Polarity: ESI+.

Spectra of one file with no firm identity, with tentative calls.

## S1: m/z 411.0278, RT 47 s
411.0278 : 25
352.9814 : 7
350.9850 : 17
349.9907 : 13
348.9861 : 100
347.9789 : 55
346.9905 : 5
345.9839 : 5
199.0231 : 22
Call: Likely inorganic or metal-containing ion. (p = 0.65)

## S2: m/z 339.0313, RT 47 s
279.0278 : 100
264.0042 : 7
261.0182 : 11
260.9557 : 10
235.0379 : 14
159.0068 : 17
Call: Tentative formulas, best first: C10H15N2O7S2+ 0.28; C13H12ClN4O3S+ 0.10. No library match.

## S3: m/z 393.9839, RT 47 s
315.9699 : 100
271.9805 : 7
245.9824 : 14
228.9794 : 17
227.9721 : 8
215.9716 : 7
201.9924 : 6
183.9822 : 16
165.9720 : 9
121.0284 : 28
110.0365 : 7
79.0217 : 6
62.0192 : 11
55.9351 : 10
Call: Likely inorganic or metal-containing ion. (p = 0.80)
